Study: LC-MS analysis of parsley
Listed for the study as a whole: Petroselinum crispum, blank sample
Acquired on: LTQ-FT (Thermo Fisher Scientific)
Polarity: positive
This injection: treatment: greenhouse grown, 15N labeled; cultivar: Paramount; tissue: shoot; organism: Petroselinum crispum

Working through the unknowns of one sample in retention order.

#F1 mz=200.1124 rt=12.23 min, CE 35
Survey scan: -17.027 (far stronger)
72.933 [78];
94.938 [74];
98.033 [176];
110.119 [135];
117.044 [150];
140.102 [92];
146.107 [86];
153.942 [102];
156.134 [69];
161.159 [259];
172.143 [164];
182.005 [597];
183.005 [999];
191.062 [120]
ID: Best ion formula, uncertain: C6H18NO6+. Another ion of the same compound would help confirm this. Some main peaks are unassigned, so the spectrum may be mixed.

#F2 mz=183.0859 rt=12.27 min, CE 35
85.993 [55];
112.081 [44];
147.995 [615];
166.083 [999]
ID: Composition C6H15O6+; not identified further. This scan alone may not settle the call. The spectrum may be mixed.
Possible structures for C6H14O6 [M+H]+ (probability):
  Mannitol, OCC(O)C(O)C(O)C(O)CO, p=0.21
  none of these, p=0.79

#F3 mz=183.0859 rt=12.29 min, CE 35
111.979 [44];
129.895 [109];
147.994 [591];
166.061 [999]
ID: Composition C6H15O6+; not identified further. This scan alone may not settle the call. The spectrum may be mixed.

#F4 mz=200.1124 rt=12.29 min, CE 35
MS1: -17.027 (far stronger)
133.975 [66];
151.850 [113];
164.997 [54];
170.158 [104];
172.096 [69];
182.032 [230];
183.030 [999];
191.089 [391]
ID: Best ion formula, uncertain: C6H18NO6+. Another ion of the same compound would help confirm this. Some main peaks are unassigned, so the spectrum may be mixed.

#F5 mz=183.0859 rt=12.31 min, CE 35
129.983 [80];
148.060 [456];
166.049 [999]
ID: Composition C6H15O6+; not identified further. This scan alone may not settle the call. Some main peaks are unassigned, so the spectrum may be mixed. The spectrum may be mixed.

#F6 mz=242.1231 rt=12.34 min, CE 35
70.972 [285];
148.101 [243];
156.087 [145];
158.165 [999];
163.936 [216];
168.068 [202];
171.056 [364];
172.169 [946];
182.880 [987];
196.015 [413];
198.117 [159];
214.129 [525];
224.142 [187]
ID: Mass differences fit CO to 214.129. No formula scored well. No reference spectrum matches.

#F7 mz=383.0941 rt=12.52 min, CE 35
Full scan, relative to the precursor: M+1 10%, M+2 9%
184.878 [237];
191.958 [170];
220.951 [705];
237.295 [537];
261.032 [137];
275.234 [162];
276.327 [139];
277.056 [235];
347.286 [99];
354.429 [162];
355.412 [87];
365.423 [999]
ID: Best ion formula, uncertain: C12H24KO11+. Another ion of the same compound would help confirm this. Some main peaks are unassigned, so the spectrum may be mixed.

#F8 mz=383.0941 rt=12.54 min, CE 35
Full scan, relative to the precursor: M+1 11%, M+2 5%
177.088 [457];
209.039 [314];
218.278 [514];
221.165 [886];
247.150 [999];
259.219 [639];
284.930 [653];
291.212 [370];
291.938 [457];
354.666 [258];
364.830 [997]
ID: Best ion formula, uncertain: C12H24KO11+. Another ion of the same compound would help confirm this. Some main peaks are unassigned, so the spectrum may be mixed.

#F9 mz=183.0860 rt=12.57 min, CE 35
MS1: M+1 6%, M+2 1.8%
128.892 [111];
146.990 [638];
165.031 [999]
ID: Best ion formula, uncertain: C6H15O6+. Some main peaks are unassigned, so the spectrum may be mixed.

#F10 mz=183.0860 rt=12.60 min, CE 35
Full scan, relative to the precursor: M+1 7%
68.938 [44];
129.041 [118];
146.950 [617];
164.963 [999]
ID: Composition C6H15O6+; not identified further. This scan alone may not settle the call. Some main peaks are unassigned, so the spectrum may be mixed.

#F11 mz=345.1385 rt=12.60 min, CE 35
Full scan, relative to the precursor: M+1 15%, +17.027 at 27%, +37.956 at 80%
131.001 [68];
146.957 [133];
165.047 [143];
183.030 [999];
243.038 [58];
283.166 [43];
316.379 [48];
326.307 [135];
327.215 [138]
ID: Best ion formula, uncertain: C12H25O11+. This scan alone may not settle the call.

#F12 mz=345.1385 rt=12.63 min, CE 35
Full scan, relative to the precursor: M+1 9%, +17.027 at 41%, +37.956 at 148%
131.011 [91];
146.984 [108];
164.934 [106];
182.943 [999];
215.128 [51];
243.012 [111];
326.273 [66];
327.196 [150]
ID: Best ion formula, uncertain: C12H25O11+. This scan alone may not settle the call. Some main peaks are unassigned, so the spectrum may be mixed.

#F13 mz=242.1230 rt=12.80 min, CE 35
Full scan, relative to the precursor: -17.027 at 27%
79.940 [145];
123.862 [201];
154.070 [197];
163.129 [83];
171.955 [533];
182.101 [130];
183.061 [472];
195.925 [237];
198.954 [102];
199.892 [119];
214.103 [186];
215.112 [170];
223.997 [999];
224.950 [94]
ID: Mass differences fit HCN to 215.112, C2H4O2 to 182.101. No formula scored well. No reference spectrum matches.

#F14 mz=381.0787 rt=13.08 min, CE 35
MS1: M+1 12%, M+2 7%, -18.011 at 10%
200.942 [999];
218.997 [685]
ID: Likely inorganic or metal-containing ion. This scan alone may not settle the call.

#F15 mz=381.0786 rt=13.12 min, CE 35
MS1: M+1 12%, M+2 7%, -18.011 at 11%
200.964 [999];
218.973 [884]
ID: Likely inorganic or metal-containing ion. This scan alone may not settle the call.

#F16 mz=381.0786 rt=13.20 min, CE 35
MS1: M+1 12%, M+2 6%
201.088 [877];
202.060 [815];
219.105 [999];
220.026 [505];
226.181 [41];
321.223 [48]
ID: Likely inorganic or metal-containing ion. This scan alone may not settle the call.

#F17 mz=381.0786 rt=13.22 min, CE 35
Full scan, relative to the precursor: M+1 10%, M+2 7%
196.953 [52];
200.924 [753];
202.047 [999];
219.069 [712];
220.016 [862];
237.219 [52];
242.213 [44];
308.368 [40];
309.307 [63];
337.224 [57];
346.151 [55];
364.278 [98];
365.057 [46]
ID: Likely inorganic or metal-containing ion. This scan alone may not settle the call.

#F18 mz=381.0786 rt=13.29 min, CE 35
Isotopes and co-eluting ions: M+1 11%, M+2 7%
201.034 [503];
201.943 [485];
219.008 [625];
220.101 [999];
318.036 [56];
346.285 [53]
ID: Formula candidates: C13H21N2O7S2+ 0.28. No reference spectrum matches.

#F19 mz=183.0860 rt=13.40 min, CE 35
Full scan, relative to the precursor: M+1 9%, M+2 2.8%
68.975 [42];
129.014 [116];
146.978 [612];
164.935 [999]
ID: Best ion formula, uncertain: C6H15O6+. Some main peaks are unassigned, so the spectrum may be mixed.

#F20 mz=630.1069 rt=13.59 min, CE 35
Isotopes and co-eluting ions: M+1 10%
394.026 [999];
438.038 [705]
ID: Formula candidates: C21H29NO19P+ 0.17. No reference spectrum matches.

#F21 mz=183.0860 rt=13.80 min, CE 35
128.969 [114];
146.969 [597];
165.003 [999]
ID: Best ion formula, uncertain: C6H15O6+. This scan alone may not settle the call. Some main peaks are unassigned, so the spectrum may be mixed. The spectrum may be mixed.

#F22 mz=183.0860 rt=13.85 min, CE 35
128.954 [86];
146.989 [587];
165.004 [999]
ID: Best ion formula, uncertain: C6H15O6+. This scan alone may not settle the call. Some main peaks are unassigned, so the spectrum may be mixed.

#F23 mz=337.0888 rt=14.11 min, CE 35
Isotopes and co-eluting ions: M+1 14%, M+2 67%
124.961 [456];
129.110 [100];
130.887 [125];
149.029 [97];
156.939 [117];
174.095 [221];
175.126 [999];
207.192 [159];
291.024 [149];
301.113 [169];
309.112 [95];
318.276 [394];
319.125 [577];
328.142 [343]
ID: Mass differences fit HCl to 301.113. No formula scored well. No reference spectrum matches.

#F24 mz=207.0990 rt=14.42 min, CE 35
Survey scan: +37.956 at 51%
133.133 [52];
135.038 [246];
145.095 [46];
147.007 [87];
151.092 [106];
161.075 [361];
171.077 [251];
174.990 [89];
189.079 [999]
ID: Mass differences fit 2 H2O to 171.077. No formula scored well. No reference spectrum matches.

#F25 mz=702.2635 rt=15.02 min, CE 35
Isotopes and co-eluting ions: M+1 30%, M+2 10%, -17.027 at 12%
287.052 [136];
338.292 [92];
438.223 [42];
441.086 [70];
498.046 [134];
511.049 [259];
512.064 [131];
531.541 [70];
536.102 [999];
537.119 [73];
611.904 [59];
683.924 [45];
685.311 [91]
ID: No formula scored well. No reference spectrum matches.

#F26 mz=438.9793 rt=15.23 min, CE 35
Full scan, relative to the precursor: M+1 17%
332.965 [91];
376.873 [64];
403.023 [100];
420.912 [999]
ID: Likely inorganic or metal-containing ion.

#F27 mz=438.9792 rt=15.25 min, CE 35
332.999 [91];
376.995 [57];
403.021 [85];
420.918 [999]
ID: Likely inorganic or metal-containing ion. This scan alone may not settle the call.

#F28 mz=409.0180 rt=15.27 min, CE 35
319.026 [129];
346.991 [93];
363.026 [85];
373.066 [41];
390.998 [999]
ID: Likely inorganic or metal-containing ion. This scan alone may not settle the call. The spectrum may be mixed.

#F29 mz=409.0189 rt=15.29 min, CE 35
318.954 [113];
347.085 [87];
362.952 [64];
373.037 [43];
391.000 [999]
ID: Likely inorganic or metal-containing ion. This scan alone may not settle the call. The spectrum may be mixed.
